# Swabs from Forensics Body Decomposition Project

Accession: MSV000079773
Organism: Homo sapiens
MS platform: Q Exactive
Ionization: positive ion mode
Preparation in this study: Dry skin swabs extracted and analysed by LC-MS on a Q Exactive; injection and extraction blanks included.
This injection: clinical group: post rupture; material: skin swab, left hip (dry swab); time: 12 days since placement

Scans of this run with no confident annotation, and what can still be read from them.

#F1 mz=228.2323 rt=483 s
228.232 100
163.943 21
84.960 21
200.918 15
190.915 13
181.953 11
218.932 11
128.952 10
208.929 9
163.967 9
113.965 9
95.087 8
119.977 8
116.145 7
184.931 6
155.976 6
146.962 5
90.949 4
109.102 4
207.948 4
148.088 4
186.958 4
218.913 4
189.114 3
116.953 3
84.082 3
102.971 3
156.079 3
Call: Best ion formula, uncertain: C14H30NO+. A better scan would help confirm this.

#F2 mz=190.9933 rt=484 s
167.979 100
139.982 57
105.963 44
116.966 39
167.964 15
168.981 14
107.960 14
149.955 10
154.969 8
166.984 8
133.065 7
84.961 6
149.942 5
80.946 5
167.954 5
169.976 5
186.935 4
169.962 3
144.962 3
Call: Likely inorganic or metal-containing ion. Confidence 0.80.

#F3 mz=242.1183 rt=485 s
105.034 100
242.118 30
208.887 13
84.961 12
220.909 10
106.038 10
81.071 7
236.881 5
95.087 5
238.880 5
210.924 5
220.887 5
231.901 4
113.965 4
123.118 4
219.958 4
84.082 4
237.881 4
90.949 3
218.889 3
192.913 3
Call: Best ion formula, uncertain: C15H16NO2+. Confidence 0.85.
Annotated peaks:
  81.071 = C6H9+ loss of C9H7NO2
  105.034 = C7H5O+ loss of C8H11NO
  242.118 = precursor

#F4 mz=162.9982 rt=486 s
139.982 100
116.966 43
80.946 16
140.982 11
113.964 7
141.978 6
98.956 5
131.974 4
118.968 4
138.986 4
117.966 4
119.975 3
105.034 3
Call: Likely inorganic or metal-containing ion. Confidence 0.80.

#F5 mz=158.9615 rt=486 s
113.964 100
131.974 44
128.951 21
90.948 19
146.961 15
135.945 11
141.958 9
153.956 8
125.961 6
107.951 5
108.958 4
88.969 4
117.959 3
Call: Likely inorganic or metal-containing ion. Confidence 0.80.

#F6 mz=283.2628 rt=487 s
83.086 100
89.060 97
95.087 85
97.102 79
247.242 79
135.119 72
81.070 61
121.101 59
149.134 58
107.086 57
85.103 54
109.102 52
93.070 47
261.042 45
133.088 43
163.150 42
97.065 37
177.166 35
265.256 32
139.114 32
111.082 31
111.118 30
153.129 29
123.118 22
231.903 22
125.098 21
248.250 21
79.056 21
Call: Composition C18H35O2+; not identified further.

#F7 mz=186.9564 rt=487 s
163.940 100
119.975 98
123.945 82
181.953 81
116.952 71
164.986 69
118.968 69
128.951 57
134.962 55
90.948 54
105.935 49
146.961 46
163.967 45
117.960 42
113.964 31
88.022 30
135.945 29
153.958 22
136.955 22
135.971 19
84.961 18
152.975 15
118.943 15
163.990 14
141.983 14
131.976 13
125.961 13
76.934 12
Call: Likely inorganic or metal-containing ion. Confidence 0.80.

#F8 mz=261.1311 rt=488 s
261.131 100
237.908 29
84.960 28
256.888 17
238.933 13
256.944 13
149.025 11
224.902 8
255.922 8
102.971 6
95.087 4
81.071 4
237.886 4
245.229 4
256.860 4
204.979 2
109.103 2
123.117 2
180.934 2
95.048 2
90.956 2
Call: Best ion formula, uncertain: C10H22NaO6+. This ion alone may not settle the call.

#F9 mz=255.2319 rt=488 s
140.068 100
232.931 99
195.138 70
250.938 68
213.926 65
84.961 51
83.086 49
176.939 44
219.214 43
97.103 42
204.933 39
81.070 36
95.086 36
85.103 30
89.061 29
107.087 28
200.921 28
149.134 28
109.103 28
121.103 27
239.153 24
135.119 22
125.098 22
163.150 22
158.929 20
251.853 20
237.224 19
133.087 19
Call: Composition C16H31O2+; not identified further. A better scan would help confirm this. Some main peaks are unassigned, so the spectrum may be mixed.

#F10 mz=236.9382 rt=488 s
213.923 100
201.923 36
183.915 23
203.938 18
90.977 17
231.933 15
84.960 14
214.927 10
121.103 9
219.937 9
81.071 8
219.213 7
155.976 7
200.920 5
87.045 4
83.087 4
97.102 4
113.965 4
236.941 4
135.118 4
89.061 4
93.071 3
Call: Likely inorganic or metal-containing ion. Confidence 0.80.

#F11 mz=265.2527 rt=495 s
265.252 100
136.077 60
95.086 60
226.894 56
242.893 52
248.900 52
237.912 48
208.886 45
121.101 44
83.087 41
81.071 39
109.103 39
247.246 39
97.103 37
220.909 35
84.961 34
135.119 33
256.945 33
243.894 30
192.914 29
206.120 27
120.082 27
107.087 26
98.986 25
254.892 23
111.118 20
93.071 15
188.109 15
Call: Small ions: 121.101 C9H13+, 111.118 C8H15+, 95.086 C7H11+, 93.071 C7H9+. No formula scored well. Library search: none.

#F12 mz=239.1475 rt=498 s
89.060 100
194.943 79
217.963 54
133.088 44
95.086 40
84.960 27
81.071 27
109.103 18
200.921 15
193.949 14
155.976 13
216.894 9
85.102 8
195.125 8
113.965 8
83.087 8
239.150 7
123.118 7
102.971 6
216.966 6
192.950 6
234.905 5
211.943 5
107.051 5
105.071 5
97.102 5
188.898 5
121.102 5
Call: [M+H]+ of C10H22O6; probably pentaethylene glycol, OCCOCCOCCOCCOCCO or a near isomer. Some main peaks are unassigned, so the spectrum may be mixed.

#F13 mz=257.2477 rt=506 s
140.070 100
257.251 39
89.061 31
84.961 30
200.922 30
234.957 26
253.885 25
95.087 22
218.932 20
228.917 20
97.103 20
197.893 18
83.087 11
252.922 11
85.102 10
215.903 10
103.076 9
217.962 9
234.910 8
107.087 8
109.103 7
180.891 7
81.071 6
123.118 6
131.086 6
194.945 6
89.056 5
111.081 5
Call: Best ion formula, uncertain: C16H33O2+. Some main peaks are unassigned, so the spectrum may be mixed.

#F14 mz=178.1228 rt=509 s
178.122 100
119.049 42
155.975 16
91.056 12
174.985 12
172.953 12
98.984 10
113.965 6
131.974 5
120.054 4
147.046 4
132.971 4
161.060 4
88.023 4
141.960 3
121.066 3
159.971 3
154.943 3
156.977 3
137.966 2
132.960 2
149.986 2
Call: Best ion formula, uncertain: C11H16NO+.

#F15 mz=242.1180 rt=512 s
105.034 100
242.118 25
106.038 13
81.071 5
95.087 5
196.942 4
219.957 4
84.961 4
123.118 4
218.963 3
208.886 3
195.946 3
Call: Best ion formula, uncertain: C15H16NO2+. A better scan would help confirm this. Confidence 0.78.
Annotated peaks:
  81.071 = C6H9+ loss of C9H7NO2
  105.034 = C7H5O+ loss of C8H11NO
  242.118 = precursor

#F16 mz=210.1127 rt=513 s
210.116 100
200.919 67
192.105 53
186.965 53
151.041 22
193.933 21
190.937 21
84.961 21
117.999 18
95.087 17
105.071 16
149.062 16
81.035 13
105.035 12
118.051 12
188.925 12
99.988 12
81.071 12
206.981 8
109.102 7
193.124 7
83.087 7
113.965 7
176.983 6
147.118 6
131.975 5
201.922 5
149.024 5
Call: Losses from the precursor: C5H7NO3 to 81.071. Small ions: 118.051 C4H8NO3+, 83.087 C6H11+, 81.071 C6H9+. No formula scored well. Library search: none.

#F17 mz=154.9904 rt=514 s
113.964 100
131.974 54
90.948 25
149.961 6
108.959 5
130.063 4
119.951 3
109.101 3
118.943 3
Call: Likely inorganic or metal-containing ion. Confidence 0.80.

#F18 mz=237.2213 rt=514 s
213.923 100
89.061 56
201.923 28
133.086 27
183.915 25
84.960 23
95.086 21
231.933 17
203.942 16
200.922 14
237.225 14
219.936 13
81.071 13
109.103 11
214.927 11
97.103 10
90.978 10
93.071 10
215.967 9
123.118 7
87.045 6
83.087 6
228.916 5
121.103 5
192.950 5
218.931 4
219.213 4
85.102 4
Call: Best ion formula, uncertain: C16H29O+. This ion alone may not settle the call. Some main peaks are unassigned, so the spectrum may be mixed.

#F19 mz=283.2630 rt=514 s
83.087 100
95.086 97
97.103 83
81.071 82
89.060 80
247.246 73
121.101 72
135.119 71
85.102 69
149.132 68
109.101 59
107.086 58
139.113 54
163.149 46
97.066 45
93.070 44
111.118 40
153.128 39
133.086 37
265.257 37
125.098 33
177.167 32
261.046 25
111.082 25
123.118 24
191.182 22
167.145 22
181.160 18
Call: Composition C18H35O2+; not identified further.
